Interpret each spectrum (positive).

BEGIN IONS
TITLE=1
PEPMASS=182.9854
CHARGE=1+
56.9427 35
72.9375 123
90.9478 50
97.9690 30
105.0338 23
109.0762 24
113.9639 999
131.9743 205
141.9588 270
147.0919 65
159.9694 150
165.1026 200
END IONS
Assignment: Likely inorganic or metal-containing ion. Confidence 0.80. It comes off at 71 s.

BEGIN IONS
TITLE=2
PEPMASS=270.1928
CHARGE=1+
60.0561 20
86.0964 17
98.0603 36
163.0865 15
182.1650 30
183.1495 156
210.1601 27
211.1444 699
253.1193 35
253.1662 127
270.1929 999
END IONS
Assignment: Neutral losses: NH3 to 253.1662. Fragment formulas: 253.1662 C12H21N4O2+, 211.1444 C11H19N2O2+, 183.1495 C10H19N2O+, 182.1650 C10H20N3+, 98.0603 C5H8NO+. [M+H]+ of C12H23N5O2; a weak lead is cyclo(L-Leu-Arg), CC(C)CC1NC(=O)C(CCCNC(=N)N)NC1=O or something close to it. Confidence 0.51. It comes off at 73 s.
Ranked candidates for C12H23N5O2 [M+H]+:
- cyclo(L-Leu-Arg), CC(C)CC1NC(=O)C(CCCNC(=N)N)NC1=O: 0.36
- CCC(C)C1NC(=O)C(CCCNC(=N)N)NC1=O (in silico): 0.08
- not listed: 0.56

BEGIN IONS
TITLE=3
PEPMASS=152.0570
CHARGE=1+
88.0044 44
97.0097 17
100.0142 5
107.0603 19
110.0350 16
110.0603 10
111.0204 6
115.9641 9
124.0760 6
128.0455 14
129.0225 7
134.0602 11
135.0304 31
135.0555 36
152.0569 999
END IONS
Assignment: Neutral losses: NH3 to 135.0304. Assigned ions: 135.0304 C5H3N4O+, 110.0350 C4H4N3O+. Composition C5H6N5O+; not identified further. It comes off at 61 s.

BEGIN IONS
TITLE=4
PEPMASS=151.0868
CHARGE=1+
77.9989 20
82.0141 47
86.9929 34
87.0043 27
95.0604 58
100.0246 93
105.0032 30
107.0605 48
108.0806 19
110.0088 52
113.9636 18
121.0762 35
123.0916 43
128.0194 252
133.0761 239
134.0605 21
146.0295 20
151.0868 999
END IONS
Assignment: Neutral losses: H2O to 133.0761, CO to 123.0916, CH2O to 121.0762. Fragment formulas: 133.0761 C8H9N2+, 123.0916 C7H11N2+, 107.0605 C6H7N2+, 95.0604 C5H7N2+. Composition C8H11N2O+; not identified further. It comes off at 74 s.

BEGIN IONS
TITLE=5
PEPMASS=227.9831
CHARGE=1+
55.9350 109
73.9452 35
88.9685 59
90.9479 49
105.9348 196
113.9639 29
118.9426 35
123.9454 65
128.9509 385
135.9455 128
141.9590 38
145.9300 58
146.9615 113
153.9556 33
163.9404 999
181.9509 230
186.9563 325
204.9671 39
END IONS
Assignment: Likely inorganic or metal-containing ion. Confidence 0.80. It comes off at 68 s.

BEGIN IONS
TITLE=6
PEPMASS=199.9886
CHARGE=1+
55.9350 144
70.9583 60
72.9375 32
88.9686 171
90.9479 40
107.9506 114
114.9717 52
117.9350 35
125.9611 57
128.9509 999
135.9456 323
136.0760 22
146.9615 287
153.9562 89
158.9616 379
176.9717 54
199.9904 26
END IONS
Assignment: Likely inorganic or metal-containing ion. Confidence 0.80. It comes off at 37 s.

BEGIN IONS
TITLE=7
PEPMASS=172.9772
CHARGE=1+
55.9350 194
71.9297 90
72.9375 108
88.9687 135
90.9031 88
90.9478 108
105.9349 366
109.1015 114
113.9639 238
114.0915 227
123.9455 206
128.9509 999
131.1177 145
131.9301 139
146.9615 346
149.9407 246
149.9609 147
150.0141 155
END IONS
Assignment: Likely inorganic or metal-containing ion. Confidence 0.80. It comes off at 70 s.

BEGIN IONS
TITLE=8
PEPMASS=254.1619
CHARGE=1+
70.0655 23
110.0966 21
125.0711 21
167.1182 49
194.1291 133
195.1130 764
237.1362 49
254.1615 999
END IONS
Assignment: Fragment formulas: 195.1130 C10H15N2O2+, 194.1291 C10H16N3O+, 167.1182 C9H15N2O+. [M+H]+ of C11H19N5O2; a weak lead is Verpacamide A, NC(N)=NCCCC1NC(=O)C2CCCN2C1=O or something close to it. Likely class: Carboxylic acids and derivatives. Confidence 0.60. It comes off at 40 s.
Ranked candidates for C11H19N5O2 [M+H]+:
- Verpacamide A, NC(N)=NCCCC1NC(=O)C2CCCN2C1=O: 0.60
- not listed: 0.40

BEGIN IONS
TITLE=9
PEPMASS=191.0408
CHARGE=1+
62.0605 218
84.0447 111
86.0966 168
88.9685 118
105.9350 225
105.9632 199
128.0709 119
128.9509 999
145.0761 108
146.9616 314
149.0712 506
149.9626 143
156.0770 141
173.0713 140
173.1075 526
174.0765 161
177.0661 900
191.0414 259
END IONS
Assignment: No formula scored well. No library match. It comes off at 38 s.

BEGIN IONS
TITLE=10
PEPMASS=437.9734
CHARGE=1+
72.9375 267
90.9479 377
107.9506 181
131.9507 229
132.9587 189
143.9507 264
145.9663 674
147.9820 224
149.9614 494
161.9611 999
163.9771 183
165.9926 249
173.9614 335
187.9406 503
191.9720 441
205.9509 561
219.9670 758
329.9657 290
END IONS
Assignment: Likely inorganic or metal-containing ion. Confidence 0.80. It comes off at 52 s.

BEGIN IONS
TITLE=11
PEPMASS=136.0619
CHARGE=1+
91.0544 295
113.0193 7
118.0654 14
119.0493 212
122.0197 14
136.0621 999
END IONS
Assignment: Composition C5H6N5+; not identified further. It comes off at 51 s.

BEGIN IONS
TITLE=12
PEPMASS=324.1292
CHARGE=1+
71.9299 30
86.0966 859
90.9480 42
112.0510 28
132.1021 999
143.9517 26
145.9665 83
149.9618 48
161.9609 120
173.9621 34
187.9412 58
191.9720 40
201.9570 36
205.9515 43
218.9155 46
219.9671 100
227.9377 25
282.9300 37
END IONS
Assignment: Best ion formula, uncertain: C12H22NO9+. Another ion of the same compound would help confirm this. Confidence 0.58. It comes off at 52 s.

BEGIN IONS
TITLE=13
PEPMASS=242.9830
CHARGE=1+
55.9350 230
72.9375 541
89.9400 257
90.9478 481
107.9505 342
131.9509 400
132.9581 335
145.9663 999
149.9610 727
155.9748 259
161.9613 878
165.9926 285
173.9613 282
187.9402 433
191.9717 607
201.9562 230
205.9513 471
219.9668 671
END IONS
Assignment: Likely inorganic or metal-containing ion. Confidence 0.80. It comes off at 53 s.

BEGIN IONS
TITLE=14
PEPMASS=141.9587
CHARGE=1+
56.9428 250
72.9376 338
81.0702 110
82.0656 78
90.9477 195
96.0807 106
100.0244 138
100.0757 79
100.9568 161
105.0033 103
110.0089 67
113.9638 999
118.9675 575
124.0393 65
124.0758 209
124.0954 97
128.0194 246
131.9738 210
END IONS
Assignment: Likely inorganic or metal-containing ion. Confidence 0.80. It comes off at 51 s.

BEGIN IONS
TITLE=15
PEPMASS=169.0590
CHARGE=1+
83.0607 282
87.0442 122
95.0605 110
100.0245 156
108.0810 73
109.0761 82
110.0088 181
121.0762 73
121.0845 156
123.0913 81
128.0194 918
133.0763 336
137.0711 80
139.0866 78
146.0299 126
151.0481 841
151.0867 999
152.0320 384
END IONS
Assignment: Neutral losses: NH3 to 152.0320, H2O to 151.0481. Fragments: 152.0320 C5H7NNaO3+, 151.0481 C5H8N2NaO2+. Likely formula C5H10N2O3 ([M+Na]+, ion C5H10N2NaO3+). Confidence 0.97. It comes off at 38 s.
Ranked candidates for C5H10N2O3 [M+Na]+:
- Glutamine, NC(=O)CCC(N)C(=O)O: 0.42
- Isoglutamine, NC(=O)C(N)CCC(=O)O: 0.04
- not listed: 0.54

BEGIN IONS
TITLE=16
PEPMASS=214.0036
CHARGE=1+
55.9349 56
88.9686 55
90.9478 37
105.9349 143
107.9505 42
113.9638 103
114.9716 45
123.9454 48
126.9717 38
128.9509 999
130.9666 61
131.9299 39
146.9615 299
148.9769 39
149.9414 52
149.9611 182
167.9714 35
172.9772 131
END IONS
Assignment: Likely inorganic or metal-containing ion. Confidence 0.80. It comes off at 63 s.

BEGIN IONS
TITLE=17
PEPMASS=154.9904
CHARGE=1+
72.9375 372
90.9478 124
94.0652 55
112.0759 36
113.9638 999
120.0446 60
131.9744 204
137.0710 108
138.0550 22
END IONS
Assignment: Likely inorganic or metal-containing ion. Confidence 0.80. It comes off at 57 s.

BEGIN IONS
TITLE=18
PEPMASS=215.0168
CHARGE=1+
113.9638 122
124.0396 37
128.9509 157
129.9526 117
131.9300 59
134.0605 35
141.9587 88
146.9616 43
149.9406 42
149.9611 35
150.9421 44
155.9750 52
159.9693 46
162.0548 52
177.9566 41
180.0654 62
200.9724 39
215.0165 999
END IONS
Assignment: Likely inorganic or metal-containing ion. Confidence 0.80. It comes off at 44 s.

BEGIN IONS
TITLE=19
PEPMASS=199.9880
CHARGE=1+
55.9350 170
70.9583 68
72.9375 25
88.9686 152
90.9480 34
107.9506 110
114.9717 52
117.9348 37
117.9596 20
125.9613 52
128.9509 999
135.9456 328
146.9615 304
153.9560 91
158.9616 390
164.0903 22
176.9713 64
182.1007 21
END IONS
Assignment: Likely inorganic or metal-containing ion. Confidence 0.80. It comes off at 66 s.

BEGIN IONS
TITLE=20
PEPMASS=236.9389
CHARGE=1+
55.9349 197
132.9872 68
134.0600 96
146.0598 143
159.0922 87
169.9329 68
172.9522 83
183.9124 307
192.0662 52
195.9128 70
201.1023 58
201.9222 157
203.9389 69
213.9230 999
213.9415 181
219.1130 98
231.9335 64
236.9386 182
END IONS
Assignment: Likely inorganic or metal-containing ion. Confidence 0.80. It comes off at 58 s.

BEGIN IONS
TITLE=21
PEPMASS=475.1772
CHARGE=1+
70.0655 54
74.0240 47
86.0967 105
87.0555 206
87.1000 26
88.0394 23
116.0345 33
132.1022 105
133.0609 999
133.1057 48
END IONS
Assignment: Formula candidates: C16H31N2O14+ (89% of fragment height); C29H23N4O3+ (89% of fragment height). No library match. It comes off at 39 s.

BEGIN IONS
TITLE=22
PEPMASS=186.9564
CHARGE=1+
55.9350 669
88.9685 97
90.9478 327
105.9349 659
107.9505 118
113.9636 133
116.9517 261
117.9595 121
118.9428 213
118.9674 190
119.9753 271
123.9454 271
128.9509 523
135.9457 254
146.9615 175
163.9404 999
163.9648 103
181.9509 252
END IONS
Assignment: Likely inorganic or metal-containing ion. Confidence 0.80. It comes off at 60 s.

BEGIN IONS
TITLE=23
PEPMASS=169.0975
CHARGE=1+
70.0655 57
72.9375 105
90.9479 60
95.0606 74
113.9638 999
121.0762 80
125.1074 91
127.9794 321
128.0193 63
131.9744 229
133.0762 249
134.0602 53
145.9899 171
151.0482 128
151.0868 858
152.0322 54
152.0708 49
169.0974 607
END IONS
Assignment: Neutral losses: H2O to 151.0868, 2 H2O to 133.0762. Fragments: 151.0868 C8H11N2O+, 133.0762 C8H9N2+, 125.1074 C7H13N2+, 121.0762 C7H9N2+, 95.0606 C5H7N2+, 70.0655 C4H8N+. Likely formula C8H12N2O2 ([M+H]+, ion C8H13N2O2+). Some main peaks are unassigned, so the spectrum may be mixed. It comes off at 43 s.

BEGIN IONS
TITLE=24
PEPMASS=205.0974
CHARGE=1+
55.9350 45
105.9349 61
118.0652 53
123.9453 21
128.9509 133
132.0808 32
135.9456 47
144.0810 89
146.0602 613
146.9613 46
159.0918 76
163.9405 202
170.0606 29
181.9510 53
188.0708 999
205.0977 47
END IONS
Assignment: Neutral losses: NH3 to 188.0708. Fragment formulas: 188.0708 C11H10NO2+, 146.0602 C9H8NO+. Likely Tryptophan, NC(Cc1c[nH]c2ccccc12)C(=O)O (C11H12N2O2, [M+H]+). Likely class: Indoles and derivatives. Confidence 0.83. It comes off at 63 s.
Ranked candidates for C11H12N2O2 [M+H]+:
- Tryptophan, NC(Cc1c[nH]c2ccccc12)C(=O)O: 0.83
- not listed: 0.17

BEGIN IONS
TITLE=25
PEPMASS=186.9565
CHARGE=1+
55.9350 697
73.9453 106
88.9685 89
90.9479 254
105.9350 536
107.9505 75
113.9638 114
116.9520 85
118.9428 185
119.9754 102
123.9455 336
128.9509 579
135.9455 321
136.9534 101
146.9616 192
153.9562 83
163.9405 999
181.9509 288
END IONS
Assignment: Likely inorganic or metal-containing ion. Confidence 0.80. It comes off at 36 s.

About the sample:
Acquired on: Q Exactive
Sample: material: Fries; method: reverse phase C18, positive ESI, Q Exactive; extract: methanol-water 1:1
Project: Burger ingredients common human diet
Tags: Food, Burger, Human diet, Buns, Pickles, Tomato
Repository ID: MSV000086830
